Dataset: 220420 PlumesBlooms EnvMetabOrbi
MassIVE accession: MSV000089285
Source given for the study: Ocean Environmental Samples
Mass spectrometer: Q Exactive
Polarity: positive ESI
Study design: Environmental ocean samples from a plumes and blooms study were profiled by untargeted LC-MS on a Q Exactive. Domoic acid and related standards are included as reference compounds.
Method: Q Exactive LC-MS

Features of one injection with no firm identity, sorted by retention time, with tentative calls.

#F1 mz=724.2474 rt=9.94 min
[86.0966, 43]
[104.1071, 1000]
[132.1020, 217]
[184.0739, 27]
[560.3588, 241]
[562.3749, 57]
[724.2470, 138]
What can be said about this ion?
Small ions: 132.1020 C6H14NO2+, 104.1071 C5H14NO+. Commonly read as 104.1071 (choline), though other structures fit.

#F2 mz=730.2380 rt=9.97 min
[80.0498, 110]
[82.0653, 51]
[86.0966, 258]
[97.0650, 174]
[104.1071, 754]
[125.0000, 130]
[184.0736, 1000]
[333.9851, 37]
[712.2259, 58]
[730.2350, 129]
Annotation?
Small ions: 104.1071 C5H14NO+, 97.0650 C6H9O+, 86.0966 C5H12N+, 82.0653 C5H8N+, 80.0498 C5H6N+. Commonly read as 104.1071 (choline), though other structures fit. Candidate ion formulas, none certain: C35H41ClN3O12+ (score 0.10, explains 94%).

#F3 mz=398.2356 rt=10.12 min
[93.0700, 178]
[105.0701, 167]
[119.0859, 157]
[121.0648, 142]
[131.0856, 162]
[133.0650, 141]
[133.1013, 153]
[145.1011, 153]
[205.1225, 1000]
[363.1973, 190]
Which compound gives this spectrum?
Candidate ion formulas, none certain: C21H36NO4S+ (score 0.53, explains 91%). Under C21H36NO4S+: peaks explained: 205.1225 C13H17O2+, 145.1011 C11H13+, 133.1013 C10H13+, 133.0650 C9H9O+, 131.0856 C10H11+, 121.0648 C8H9O+, 119.0859 C9H11+, 105.0701 C8H9+, 93.0700 C7H9+.

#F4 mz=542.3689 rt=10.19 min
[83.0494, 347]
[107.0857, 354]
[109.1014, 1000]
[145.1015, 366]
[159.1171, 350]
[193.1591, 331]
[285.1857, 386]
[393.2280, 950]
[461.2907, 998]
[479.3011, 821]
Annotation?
Likely formula C29H48O8 ([M+NH4]+, ion C29H52NO8+).
Annotated peaks: 83.0494 = C5H7O+; 107.0857 = C8H11+; 109.1014 = C8H13+; 145.1015 = C11H13+; 159.1171 = C12H15+; 193.1591 = C13H21O+; 285.1857 = C19H25O2+; 461.2907 = C27H41O6+ (loss of C2H11NO2); 479.3011 = C27H43O7+ (loss of C2H9NO)

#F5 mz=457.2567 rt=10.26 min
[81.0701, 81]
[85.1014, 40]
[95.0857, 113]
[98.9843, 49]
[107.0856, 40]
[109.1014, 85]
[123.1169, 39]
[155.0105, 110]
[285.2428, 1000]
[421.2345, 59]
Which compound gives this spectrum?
Likely the lipid LPG 14:0 (C20H41O9P, [M+H]+).
Annotated peaks: 81.0701 = C6H9+; 95.0857 = C7H11+; 98.9843 = H4O4P+; 109.1014 = C8H13+; 155.0105 = C3H8O5P+; 285.2428 = C17H33O3+; 421.2345 = C20H38O7P+ (loss of 2 H2O)

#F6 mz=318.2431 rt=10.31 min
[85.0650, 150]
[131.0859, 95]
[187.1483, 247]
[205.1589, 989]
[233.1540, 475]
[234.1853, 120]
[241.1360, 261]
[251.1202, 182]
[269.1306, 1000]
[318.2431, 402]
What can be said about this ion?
Ion formula probably C20H32NO2+.
Annotated peaks: 85.0650 = C5H9O+; 131.0859 = C10H11+; 187.1483 = C14H19+; 205.1589 = C14H21O+; 233.1540 = C15H21O2+ (loss of C5H11N); 234.1853 = C15H24NO+ (loss of C5H8O); 318.2431 = precursor

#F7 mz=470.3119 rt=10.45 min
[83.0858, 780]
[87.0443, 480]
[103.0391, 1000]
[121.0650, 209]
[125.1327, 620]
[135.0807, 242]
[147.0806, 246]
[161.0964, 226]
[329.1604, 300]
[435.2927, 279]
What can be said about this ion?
Likely formula C25H40O7 ([M+NH4]+, ion C25H44NO7+).
Annotated peaks: 83.0858 = C6H11+; 87.0443 = C4H7O2+; 103.0391 = C4H7O3+; 121.0650 = C8H9O+; 125.1327 = C9H17+; 135.0807 = C9H11O+; 147.0806 = C10H11O+; 161.0964 = C11H13O+; 329.1604 = C16H25O7+

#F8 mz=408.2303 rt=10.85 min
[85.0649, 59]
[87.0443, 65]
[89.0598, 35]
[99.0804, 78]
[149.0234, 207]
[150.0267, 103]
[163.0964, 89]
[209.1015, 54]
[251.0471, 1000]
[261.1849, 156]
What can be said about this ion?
Small ions: 163.0964 C7H15O4+, 99.0804 C6H11O+, 87.0443 C4H7O2+, 85.0649 C5H9O+. Candidate ion formulas, none certain: C22H35NO4P+ (score 0.23, explains 69%).
